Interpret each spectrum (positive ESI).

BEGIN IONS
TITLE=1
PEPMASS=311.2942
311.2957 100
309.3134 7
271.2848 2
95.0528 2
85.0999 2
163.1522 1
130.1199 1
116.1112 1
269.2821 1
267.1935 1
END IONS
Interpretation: Best ion formula, uncertain: C20H39O2+. tR 485 s.

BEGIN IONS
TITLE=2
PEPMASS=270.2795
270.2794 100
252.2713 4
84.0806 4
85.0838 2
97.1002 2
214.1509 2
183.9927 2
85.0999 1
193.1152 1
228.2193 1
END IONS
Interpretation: Best ion formula, uncertain: C17H36NO+. tR 486 s.

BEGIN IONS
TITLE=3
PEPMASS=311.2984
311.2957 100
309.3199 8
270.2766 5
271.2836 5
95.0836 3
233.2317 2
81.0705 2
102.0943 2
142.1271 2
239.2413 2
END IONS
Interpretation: Fragments with one fitting formula: 81.0705 C6H9+. No formula scored well. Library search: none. tR 486 s.

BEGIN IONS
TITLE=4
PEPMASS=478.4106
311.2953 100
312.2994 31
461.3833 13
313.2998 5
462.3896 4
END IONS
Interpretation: Ion formula C26H56NO6+; adduct and structure open. Some main peaks are unassigned, so the spectrum may be mixed. tR 489 s.

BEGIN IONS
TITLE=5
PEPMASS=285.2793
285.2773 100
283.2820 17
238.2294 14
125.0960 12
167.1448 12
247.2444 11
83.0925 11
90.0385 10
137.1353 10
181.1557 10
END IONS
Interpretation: Ion formula C18H37O2+; adduct and structure open. A better scan would help confirm this. tR 489 s.

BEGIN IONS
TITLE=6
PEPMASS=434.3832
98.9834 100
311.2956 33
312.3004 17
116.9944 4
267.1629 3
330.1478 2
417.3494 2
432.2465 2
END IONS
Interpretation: Likely formula C24H48O5 ([M+NH4]+, ion C24H52NO5+). Some main peaks are unassigned, so the spectrum may be mixed. tR 491 s.

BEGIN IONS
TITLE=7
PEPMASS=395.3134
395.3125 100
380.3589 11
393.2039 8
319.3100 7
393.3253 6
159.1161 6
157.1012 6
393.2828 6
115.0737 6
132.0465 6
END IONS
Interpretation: Best ion formula, uncertain: C24H43O4+. A better scan would help confirm this. tR 493 s.

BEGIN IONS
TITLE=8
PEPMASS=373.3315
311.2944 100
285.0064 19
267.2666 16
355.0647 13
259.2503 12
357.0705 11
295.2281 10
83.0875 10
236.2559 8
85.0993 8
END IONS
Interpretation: Likely formula C22H44O4 ([M+H]+, ion C22H45O4+). tR 493 s.
Candidates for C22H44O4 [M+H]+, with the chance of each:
- 2-(2-hydroxyethoxy)ethyl octadecanoate, CCCCCCCCCCCCCCCCCC(=O)OCCOCCO (0.44)
- 2-(2-hydroxyethoxy)ethyl 16-methylheptadecanoate, CC(C)CCCCCCCCCCCCCCC(=O)OCCOCCO (0.14)
- 2-(2-hydroxyethoxy)ethyl 2-octyldecanoate, CCCCCCCCC(CCCCCCCC)C(=O)OCCOCCO (0.07)
- not listed (0.35)
Peak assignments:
- 311.2944: C20H39O2+ (C2H6O2 lost)
- 267.2666: C18H35O+

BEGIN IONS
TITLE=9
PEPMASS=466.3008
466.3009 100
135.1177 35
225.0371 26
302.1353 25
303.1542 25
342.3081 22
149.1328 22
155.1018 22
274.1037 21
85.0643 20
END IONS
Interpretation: Best ion formula, uncertain: C26H44NO4S+. A better scan would help confirm this. tR 494 s.

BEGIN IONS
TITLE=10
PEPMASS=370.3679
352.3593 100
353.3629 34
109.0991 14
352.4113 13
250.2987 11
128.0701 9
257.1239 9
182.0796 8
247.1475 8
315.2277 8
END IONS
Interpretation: Best ion formula, uncertain: C23H48NO2+. tR 497 s.

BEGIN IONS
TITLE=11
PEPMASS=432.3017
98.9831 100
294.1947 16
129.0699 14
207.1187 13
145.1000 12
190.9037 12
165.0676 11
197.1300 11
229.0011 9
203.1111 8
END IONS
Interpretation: Fragments with one fitting formula: 145.1000 C11H13+, 129.0699 C10H9+. No formula scored well. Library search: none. tR 497 s.

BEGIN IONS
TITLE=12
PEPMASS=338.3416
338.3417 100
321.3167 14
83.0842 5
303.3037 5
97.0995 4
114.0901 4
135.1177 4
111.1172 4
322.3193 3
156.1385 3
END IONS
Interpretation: Ion formula C22H44NO+; adduct and structure open. A better scan would help confirm this. tR 501 s.

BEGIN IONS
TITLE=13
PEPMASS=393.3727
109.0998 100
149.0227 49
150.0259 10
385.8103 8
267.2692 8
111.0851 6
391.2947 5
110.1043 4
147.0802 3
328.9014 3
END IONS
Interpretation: Best ion formula, uncertain: C26H49O2+. A better scan would help confirm this. tR 502 s.

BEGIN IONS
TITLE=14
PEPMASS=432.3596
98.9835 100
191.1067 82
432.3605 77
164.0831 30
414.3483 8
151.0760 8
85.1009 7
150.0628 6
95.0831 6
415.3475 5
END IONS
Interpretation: Fragments with one fitting formula: 151.0760 C9H11O2+, 85.1009 C6H13+. No formula scored well. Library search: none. tR 506 s.

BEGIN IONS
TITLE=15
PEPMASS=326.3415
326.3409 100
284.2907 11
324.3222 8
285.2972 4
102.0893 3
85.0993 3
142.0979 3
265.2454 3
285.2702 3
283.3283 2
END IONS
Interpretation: Ion formula C21H44NO+; adduct and structure open. A better scan would help confirm this. tR 506 s.

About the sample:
Organism: Homo sapiens
Instrument: maXis impact HD
Study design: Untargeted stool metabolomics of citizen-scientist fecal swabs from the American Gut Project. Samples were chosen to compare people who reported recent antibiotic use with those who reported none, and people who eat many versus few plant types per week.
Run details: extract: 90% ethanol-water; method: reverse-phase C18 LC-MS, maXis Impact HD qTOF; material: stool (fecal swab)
Project: American Gut Phase 1 - Metabolomics
Keywords: human, stool, fecal, metabolome
